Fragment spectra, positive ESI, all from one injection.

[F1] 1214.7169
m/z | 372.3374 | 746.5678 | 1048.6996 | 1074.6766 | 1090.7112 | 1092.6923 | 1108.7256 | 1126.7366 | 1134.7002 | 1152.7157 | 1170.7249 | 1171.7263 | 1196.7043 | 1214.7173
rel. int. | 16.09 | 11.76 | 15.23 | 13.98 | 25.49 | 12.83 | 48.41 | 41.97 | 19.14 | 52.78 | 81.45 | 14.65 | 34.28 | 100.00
ann | C24H42N3+ | - | - | - | C59H100N3O15+ | C58H98N3O16+ | C59H102N3O16+ | C59H104N3O17+ (C2O4 lost) | C60H100N3O17+ (CH4O4 lost) | C60H102N3O18+ (CH2O3 lost) | C60H104N3O19+ (CO2 lost) | - | C61H102N3O20+ (H2O lost) | precursor
Call: [M+H]+ of C61H103N3O21; a weak lead is Malonylniphimycin, CNC(=N)NCCCC=CCCCC(C)CC(C)C1OC(=O)C(C)C(O)C=CC(C)C(O)CC(O)C(C)C(O)CCC(C)C(O)CC2(O)OC(CC(OC(=O)CC(=O)O)CC(O)CC(O)CC(O)C=CC=CC1C)CC(OC(=O)CC(=O)O)C2O or something close to it. (p = 0.52). Eluted at 7.0 min.
Candidates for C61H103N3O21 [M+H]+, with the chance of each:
- Malonylniphimycin, CNC(=N)NCCCC=CCCCC(C)CC(C)C1OC(=O)C(C)C(O)C=CC(C)C(O)CC(O)C(C)C(O)CCC(C)C(O)CC2(O)OC(CC(OC(=O)CC(=O)O)CC(O)CC(O)CC(O)C=CC=CC1C)CC(OC(=O)CC(=O)O)C2O 18%
- not listed 82%

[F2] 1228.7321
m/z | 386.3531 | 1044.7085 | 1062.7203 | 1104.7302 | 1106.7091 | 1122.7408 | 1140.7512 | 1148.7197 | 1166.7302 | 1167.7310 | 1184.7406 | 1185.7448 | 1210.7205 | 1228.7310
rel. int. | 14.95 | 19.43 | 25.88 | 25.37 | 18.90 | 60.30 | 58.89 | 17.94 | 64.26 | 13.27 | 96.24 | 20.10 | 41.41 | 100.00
ann | C25H44N3+ | - | - | C60H102N3O15+ | C59H100N3O16+ | C60H104N3O16+ | C60H106N3O17+ (C2O4 lost) | C61H102N3O17+ (CH4O4 lost) | C61H104N3O18+ (CH2O3 lost) | - | C61H106N3O19+ (CO2 lost) | - | C62H104N3O20+ (H2O lost) | precursor
Call: [M+H]+ of C62H105N3O21; a weak lead is Niphimycin E, CNC(=N)NCCCC=CCCCC(C)CC(C)C1OC(=O)C(C)C(O)C=CC(C)C(O)CC(O)C(C)C(O)CCC(C)C(OC(=O)CC(=O)O)CC2(O)OC(CC(OC(=O)CC(=O)O)CC(O)CC(O)C(C)C(O)C=CC=CC1C)CC(O)C2O or something close to it. (p = 0.51). Eluted at 7.0 min.
Candidates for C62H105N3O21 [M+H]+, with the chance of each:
- 19-O-malonylniphimycin, CNC(=N)NCCCC=CCCCC(C)CC(C)C1OC(=O)C(C)C(O)C=CC(C)C(O)CC(O)C(C)C(O)CCC(C)C(O)CC2(O)OC(CC(OC(=O)CC(=O)O)CC(O)CC(O)C(C)C(O)C=CC=CC1C)CC(OC(=O)CC(=O)O)C2O 16%
- Niphimycin D, CN=C(N)NCCCC=CCCCC(C)CC(C)C1OC(=O)C(C)C(O)C=CC(C)C(O)CC(O)C(C)C(O)CCC(C)C(O)CC2(O)OC(CC(O)CC(OC(=O)CC(=O)O)CC(O)C(C)C(O)C=CC=CC1C)CC(OC(=O)CC(=O)O)C2O 9%
- Niphimycin E, CNC(=N)NCCCC=CCCCC(C)CC(C)C1OC(=O)C(C)C(O)C=CC(C)C(O)CC(O)C(C)C(O)CCC(C)C(OC(=O)CC(=O)O)CC2(O)OC(CC(OC(=O)CC(=O)O)CC(O)CC(O)C(C)C(O)C=CC=CC1C)CC(O)C2O 4%
- CNC(=N)NCCCC=CCCCC(C)CC(C)C1OC(=O)C(C)C(O)C=CC(C)C(O)CC(O)C(C)C(O)CCC(C)C(O)CC2(O)OC(CC(OC(=O)CC(=O)O)CC(O)CC(O)C(C)C(O)C=CC=CC1C)CC(O)C2OC(=O)CC(=O)O 3%
- not listed 68%

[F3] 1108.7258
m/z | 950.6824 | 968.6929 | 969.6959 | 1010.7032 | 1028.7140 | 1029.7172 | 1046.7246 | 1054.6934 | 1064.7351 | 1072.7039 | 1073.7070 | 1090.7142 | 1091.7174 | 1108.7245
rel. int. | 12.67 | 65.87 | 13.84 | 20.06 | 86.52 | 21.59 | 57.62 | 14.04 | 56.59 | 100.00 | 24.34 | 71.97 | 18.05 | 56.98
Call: Mass differences fit H2O to 1090.7142, 2 H2O to 1072.7039, CO2 to 1064.7351, 3 H2O to 1054.6934. No confident formula. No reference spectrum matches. Eluted at 7.0 min.

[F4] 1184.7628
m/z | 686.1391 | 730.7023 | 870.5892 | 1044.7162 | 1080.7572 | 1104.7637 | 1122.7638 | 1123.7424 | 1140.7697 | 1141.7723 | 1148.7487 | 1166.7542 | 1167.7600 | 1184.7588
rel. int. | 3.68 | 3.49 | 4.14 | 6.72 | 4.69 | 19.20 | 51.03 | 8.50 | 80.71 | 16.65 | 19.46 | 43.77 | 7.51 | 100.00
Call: Mass differences fit H2O to 1166.7542, CO2 to 1140.7697. No confident formula. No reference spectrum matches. Eluted at 7.0 min.

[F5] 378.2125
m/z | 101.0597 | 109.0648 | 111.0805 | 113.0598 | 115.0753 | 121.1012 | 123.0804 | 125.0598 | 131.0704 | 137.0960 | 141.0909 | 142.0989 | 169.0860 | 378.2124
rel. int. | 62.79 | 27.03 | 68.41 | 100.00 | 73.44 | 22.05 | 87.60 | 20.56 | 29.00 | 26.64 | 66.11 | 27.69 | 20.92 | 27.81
ann | C5H9O2+ | C7H9O+ | C7H11O+ | C6H9O2+ | C6H11O2+ | C9H13+ | C8H11O+ | C7H9O2+ | C6H11O3+ | C9H13O+ | C8H13O2+ | - | C9H13O3+ | precursor
Call: Ion formula probably C17H32NO8+. (p = 0.58). Eluted at 7.0 min.

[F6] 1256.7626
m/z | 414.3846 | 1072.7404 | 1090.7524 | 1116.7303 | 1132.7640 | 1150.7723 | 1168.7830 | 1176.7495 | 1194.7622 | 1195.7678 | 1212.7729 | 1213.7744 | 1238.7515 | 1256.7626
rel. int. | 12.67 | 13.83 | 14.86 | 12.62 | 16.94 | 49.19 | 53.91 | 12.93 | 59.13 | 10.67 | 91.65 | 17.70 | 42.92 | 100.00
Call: Mass differences fit H2O to 1238.7515, CO2 to 1212.7729. No confident formula. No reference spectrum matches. Eluted at 7.0 min.

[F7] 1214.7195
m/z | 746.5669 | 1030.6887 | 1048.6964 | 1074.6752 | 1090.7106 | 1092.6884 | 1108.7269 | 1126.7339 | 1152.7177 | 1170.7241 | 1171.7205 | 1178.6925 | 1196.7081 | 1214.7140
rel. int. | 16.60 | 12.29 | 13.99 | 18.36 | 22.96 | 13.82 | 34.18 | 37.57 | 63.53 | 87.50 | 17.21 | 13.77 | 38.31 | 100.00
ann | C43H76N3O7+ | - | - | - | C59H100N3O15+ | - | C59H102N3O16+ | C59H104N3O17+ (C2O4 lost) | C60H102N3O18+ (CH2O3 lost) | C60H104N3O19+ (CO2 lost) | - | C61H100N3O19+ (2 H2O lost) | C61H102N3O20+ (H2O lost) | precursor
Call: [M+H]+ of C61H103N3O21; a weak lead is Malonylniphimycin, CNC(=N)NCCCC=CCCCC(C)CC(C)C1OC(=O)C(C)C(O)C=CC(C)C(O)CC(O)C(C)C(O)CCC(C)C(O)CC2(O)OC(CC(OC(=O)CC(=O)O)CC(O)CC(O)CC(O)C=CC=CC1C)CC(OC(=O)CC(=O)O)C2O or something close to it. (p = 0.51). Eluted at 7.0 min.
Candidates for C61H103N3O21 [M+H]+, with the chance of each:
- Malonylniphimycin, CNC(=N)NCCCC=CCCCC(C)CC(C)C1OC(=O)C(C)C(O)C=CC(C)C(O)CC(O)C(C)C(O)CCC(C)C(O)CC2(O)OC(CC(OC(=O)CC(=O)O)CC(O)CC(O)CC(O)C=CC=CC1C)CC(OC(=O)CC(=O)O)C2O 18%
- not listed 82%

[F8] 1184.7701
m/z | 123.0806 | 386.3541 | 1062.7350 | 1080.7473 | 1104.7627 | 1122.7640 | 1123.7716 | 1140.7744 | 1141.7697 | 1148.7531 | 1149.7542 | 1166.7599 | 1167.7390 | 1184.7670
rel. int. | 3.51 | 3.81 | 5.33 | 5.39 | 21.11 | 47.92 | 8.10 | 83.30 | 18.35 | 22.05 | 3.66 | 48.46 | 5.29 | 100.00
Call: Mass differences fit H2O to 1166.7599, 2 H2O to 1148.7531. No confident formula. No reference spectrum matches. Eluted at 7.0 min.

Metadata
Sample origin: Streptomyces sp.
MS platform: Q Exactive
Extract: methanol
Medium: ISP-2 agar
Material: culture extract
Time: 14 days
Method: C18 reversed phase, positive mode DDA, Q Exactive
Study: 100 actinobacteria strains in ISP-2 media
